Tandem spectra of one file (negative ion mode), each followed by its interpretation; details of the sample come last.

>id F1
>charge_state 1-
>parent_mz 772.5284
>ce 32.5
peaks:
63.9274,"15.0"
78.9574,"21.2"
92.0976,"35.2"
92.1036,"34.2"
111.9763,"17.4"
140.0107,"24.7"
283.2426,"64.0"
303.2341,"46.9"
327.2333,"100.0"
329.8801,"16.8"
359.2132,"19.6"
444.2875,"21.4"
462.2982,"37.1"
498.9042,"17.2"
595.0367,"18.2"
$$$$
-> The ion is C45H75NO7P-. Another ion of the same compound would help confirm this. Retention time: 3.4 min.

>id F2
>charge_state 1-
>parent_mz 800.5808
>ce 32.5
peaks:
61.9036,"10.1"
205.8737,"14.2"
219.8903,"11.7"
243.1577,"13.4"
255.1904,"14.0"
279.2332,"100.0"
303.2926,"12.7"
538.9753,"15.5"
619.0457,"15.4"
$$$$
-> Probably PE O-38:3, C43H82NO7P, as [M+HCOO]-. Retention time: 3.4 min.

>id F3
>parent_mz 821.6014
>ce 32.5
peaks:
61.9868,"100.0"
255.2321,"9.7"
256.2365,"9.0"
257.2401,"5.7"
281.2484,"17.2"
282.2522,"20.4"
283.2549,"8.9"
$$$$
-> Ion formula probably C43H86N2O10P-. Another ion of the same compound would help confirm this. Much of the strong signal is not assigned to this ion. The spectrum may be mixed. Retention time: 3.4 min.

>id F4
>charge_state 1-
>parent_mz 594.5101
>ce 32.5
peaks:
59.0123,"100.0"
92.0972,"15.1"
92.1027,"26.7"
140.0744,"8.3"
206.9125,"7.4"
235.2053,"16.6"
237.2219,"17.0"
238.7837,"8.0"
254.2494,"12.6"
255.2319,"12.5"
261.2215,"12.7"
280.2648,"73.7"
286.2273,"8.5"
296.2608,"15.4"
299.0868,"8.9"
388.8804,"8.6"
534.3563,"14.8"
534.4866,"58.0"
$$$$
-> Precursor loses C2H4O2 to 534.4866. Ion formula probably C36H68NO5-. This scan alone may not settle the call. Retention time: 3.4 min.

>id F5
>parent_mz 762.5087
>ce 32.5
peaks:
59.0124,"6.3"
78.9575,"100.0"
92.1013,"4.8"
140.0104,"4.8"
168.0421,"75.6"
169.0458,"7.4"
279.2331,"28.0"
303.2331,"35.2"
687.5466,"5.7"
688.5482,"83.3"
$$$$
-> Ion formula probably C43H73NO8P-. Much of the strong signal is not assigned to this ion. The spectrum may be mixed. Retention time: 3.3 min.

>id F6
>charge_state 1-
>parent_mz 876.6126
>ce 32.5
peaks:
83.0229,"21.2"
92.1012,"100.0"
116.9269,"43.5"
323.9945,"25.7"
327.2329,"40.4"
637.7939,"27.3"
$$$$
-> Ion formula probably C50H87NO9P-. Much of the strong signal is not assigned to this ion. Retention time: 3.4 min.

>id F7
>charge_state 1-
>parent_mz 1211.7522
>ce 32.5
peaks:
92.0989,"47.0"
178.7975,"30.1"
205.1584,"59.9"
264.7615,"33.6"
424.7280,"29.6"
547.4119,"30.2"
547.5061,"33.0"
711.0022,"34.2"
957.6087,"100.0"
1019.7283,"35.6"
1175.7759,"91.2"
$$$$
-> The ion is C73H108ClO12-. Another ion of the same compound would help confirm this. Retention time: 3.4 min.

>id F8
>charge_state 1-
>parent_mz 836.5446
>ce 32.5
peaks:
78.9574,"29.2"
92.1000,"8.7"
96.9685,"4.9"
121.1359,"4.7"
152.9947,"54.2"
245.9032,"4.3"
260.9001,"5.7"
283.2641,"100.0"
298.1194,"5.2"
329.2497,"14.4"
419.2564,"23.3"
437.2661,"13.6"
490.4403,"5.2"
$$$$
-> Ion formula probably C44H80NNaO10P-. Another ion of the same compound would help confirm this. Retention time: 3.3 min.

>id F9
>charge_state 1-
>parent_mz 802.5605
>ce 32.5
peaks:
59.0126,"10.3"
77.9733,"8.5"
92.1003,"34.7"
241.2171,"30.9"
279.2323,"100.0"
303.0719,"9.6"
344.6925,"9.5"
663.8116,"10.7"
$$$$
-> Likely formula C42H80NO8P ([M+HCOO]-, ion C43H81NO10P-). Class: Glycerophospholipids. Retention time: 3.3 min.

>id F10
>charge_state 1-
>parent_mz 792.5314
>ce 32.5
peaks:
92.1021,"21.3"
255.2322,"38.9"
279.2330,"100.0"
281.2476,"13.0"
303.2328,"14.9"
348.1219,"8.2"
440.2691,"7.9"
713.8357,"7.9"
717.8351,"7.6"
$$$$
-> A weak lead: PC 34:2, C42H80NO8P, [M+Cl]-. Retention time: 3.3 min.

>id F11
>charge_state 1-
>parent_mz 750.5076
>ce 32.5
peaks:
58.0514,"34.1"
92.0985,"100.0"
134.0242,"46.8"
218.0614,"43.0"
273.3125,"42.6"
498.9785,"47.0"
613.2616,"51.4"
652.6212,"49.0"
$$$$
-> Ion formula probably C42H73NO8P-. Much of the strong signal is not assigned to this ion. Retention time: 3.3 min.

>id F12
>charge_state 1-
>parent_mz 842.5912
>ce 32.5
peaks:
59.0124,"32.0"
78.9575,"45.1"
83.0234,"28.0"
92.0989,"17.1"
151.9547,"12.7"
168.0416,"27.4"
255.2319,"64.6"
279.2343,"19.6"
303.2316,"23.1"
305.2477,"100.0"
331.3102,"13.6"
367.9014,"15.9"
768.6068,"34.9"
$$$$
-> Likely formula C45H84NO8P ([M+HCOO]-, ion C46H85NO10P-). Retention time: 3.4 min.

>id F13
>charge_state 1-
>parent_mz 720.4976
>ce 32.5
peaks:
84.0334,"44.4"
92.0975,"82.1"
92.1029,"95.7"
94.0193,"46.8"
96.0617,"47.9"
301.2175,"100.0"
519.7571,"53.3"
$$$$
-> A weak lead: PE O-36:6, C41H72NO7P, [M-H]-. Much of the strong signal is not assigned to this ion. Retention time: 3.4 min.

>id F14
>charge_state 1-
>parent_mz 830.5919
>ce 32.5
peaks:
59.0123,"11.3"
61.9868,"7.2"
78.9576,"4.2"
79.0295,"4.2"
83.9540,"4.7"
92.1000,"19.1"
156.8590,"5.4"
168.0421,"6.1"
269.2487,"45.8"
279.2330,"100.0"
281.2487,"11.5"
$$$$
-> Likely formula C43H82NO8P ([M+CH3COO]-, ion C45H85NO10P-). Class: Glycerophospholipids. Retention time: 3.4 min.

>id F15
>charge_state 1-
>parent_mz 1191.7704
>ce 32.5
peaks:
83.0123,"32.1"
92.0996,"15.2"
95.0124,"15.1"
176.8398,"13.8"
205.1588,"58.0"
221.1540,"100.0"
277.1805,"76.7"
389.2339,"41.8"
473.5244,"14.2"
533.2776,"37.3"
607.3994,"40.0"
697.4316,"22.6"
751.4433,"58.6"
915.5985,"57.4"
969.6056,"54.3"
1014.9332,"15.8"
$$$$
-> Ion formula probably C73H107O13-. Retention time: 3.3 min.

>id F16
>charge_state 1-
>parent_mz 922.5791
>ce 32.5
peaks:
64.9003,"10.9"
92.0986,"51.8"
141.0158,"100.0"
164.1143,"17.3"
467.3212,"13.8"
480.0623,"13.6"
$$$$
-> Ion formula probably C48H86NNaO12P-. Another ion of the same compound would help confirm this. Retention time: 3.3 min.

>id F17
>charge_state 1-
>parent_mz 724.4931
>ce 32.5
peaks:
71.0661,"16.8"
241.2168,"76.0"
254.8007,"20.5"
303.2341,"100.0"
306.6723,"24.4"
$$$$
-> Ion formula probably C40H71NO8P-. Retention time: 3.3 min.

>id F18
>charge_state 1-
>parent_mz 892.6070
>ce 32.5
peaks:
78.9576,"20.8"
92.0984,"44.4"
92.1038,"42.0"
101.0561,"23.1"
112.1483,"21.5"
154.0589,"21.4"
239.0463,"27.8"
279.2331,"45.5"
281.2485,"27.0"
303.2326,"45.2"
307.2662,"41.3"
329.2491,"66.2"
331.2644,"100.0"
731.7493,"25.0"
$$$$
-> Ion formula probably C50H87NO10P-. Retention time: 3.4 min.

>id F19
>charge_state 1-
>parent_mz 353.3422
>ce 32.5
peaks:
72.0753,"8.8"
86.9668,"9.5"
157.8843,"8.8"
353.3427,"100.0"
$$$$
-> Ion formula probably C23H45O2-. Retention time: 3.3 min.

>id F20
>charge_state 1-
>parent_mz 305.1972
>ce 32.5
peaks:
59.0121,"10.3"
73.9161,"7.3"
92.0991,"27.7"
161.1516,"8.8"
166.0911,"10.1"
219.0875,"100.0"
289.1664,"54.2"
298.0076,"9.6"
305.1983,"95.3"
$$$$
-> Tentative formulas, best first: C16H25N4O2- (54% of fragment height). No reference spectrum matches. Retention time: 3.4 min.

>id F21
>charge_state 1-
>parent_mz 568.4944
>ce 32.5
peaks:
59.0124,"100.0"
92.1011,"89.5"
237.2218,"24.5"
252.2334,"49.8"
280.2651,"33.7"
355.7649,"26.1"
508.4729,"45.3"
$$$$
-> Precursor loses C2H4O2 to 508.4729. The ion is C34H66NO5-. Retention time: 3.3 min.

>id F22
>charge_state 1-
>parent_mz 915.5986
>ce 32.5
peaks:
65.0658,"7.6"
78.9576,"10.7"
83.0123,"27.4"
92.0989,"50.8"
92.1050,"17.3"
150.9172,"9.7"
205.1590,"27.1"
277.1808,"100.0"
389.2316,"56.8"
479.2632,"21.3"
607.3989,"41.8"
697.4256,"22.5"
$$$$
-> [M-H]- of C56H84O10; best candidate, uncertain: CC(C)(C)c1cc(CCC(=O)OCC(CO)(COC(=O)CCc2cc(C(C)(C)C)c(O)c(C(C)(C)C)c2)COC(=O)CCc2cc(C(C)(C)C)c(O)c(C(C)(C)C)c2)cc(C(C)(C)C)c1O. Class: Benzene and substituted derivatives. Retention time: 3.3 min.
Structure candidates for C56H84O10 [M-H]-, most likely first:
- CC(C)(C)c1cc(CCC(=O)OCC(CO)(COC(=O)CCc2cc(C(C)(C)C)c(O)c(C(C)(C)C)c2)COC(=O)CCc2cc(C(C)(C)C)c(O)c(C(C)(C)C)c2)cc(C(C)(C)C)c1O, p=58%
- other, p=42%

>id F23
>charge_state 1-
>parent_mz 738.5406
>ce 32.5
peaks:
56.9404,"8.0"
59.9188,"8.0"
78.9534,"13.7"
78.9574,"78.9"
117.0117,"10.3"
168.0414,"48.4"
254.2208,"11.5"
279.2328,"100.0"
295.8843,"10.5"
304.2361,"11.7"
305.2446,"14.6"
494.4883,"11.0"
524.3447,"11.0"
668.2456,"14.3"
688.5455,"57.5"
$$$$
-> The ion is C42H77NO7P-. This scan alone may not settle the call. Retention time: 3.3 min.

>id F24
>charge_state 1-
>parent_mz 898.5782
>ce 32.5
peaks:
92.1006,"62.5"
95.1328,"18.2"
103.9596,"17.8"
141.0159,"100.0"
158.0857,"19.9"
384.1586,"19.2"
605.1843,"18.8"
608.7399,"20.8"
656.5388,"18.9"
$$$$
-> Ion formula probably C46H86NNaO12P-. Another ion of the same compound would help confirm this. Retention time: 3.3 min.

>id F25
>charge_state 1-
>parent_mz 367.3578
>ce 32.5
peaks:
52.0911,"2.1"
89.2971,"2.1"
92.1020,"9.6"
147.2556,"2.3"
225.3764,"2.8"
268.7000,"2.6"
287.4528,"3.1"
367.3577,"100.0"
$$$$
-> Ion formula probably C24H47O2-. This scan alone may not settle the call. Retention time: 3.4 min.

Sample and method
Species: Homo sapiens
Mass spectrometer: Thermo Q Exactive Orbitrap
Study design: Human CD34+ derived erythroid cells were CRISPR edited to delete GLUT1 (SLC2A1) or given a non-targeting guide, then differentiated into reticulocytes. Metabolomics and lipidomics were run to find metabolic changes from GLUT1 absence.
Preparation in this study: 10 million reticulocytes extracted in cold MeOH:MeCN:H2O (5:3:2); UHPLC-MS on Thermo Q Exactive, positive and negative polarity, metabolomics and lipidomics; LipidSearch for lipids.
Extract: MeOH:MeCN:H2O (5:3:2)
Method: lipidomics, negative mode
Material: cultured CD34+-derived reticulocytes
Data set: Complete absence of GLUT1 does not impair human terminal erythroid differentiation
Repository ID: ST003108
